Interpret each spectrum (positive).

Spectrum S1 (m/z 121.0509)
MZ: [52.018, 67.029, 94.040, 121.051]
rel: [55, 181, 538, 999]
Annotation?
[M+H]+ of C5H4N4, probably Purine, c1ncc2nc[nH]c2n1.
Structure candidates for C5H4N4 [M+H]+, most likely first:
Purine, c1ncc2nc[nH]c2n1: 86%
not listed: 14%
Fragment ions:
121.051 C5H5N4+ precursor
94.040 C4H4N3+ (HCN lost)
67.029 C3H3N2+ (C2H2N2 lost)
52.018 C3H2N+ (C2H3N3 lost)

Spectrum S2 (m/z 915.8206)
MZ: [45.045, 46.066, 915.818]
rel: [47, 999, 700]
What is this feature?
Best ion formula, uncertain: C58H108NO6+. What was isolated is the M+1 isotope of that ion.

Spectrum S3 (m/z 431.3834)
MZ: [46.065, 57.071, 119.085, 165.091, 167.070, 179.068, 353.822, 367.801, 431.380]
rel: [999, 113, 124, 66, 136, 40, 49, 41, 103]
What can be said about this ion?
Ranked ion formulas (unconfirmed): C24H51N2O4+ 0.20. Low-mass fragments fit 119.085 C9H11+, 57.071 C4H9+, 46.065 C2H8N+.

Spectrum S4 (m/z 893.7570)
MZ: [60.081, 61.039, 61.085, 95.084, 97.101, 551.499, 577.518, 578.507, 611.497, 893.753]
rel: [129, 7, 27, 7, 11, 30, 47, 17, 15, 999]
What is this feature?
Composition C56H102NaO6+; not identified further. This ion alone may not settle the call.

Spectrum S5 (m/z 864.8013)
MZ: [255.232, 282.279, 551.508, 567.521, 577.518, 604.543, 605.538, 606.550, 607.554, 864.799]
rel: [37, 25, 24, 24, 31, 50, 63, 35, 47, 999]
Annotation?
Best ion formula, uncertain: C54H106NO6+. Likely class: Glycerolipids.
Fragment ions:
864.799 C54H106NO6+ precursor
605.538 C38H71NO4+•
604.543 C39H72O4+•
577.518 C37H69O4+
282.279 C18H36NO+
255.232 C16H31O2+

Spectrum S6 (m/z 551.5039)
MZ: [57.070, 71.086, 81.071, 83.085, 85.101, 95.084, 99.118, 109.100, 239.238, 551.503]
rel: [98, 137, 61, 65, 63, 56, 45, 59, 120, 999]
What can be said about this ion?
Best ion formula, uncertain: C35H67O4+. This spectrum alone may not be enough to confirm it.
Fragment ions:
551.503 C35H67O4+ precursor
85.101 C6H13+
83.085 C6H11+
81.071 C6H9+
71.086 C5H11+
57.070 C4H9+

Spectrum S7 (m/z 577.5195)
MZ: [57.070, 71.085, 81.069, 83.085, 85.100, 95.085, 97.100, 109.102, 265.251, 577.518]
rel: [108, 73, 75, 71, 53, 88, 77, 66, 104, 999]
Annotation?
Best ion formula, uncertain: C37H69O4+.
Fragment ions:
577.518 C37H69O4+ precursor
265.251 C18H33O+
109.102 C8H13+
97.100 C7H13+
95.085 C7H11+
85.100 C6H13+
83.085 C6H11+
81.069 C6H9+
71.085 C5H11+
57.070 C4H9+

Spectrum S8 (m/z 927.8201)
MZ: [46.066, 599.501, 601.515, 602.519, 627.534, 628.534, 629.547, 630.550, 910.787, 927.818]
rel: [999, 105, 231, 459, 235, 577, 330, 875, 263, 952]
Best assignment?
Low-mass fragments fit 46.066 C2H8N+.

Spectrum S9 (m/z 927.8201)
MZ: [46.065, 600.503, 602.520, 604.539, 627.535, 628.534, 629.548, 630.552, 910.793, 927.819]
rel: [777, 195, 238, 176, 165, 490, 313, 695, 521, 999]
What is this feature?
Composition C59H108NO6+; not identified further. What was isolated is the M+1 isotope of that ion.

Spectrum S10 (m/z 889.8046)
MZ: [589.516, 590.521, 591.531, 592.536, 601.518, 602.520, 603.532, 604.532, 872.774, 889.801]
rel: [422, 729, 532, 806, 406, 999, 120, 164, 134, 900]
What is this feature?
Neutral losses: NH3 to 872.774.

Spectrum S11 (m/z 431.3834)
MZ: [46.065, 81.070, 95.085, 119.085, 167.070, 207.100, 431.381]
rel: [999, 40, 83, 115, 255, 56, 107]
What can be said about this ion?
Ranked ion formulas (unconfirmed): C24H51N2O4+ 0.18. Low-mass fragments fit 167.070 C9H11O3+, 119.085 C9H11+, 95.085 C7H11+, 46.065 C2H8N+.

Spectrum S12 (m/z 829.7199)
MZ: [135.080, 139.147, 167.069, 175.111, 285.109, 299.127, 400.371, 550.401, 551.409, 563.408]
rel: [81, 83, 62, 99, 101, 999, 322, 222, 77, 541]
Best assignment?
Low-mass fragments fit 135.080 C9H11O+.

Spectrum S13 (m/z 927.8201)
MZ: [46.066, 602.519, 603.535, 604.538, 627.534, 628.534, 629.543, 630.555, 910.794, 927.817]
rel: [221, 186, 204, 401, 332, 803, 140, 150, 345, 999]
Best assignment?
Composition C59H108NO6+; not identified further. What was isolated is the M+1 isotope of that ion.

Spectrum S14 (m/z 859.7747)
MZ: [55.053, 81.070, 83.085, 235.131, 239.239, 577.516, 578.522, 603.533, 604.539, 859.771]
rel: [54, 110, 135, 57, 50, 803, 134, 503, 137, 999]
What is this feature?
Ion C55H103O6+, likely [M+H]+ of C55H102O6; structure open. Likely class: Glycerolipids.
Fragment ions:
859.771 C55H103O6+ precursor
603.533 C39H71O4+
577.516 C37H69O4+
83.085 C6H11+
81.070 C6H9+
55.053 C4H7+

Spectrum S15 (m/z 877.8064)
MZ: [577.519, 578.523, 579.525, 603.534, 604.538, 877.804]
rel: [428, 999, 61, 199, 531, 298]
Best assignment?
Composition C55H106NO6+; not identified further. What was isolated is the M+1 isotope of that ion.

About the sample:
Organism or sample type: Homo sapiens
Instrument: 6545 Q-TOF LC/MS
Dose: 10 uL injection
Title: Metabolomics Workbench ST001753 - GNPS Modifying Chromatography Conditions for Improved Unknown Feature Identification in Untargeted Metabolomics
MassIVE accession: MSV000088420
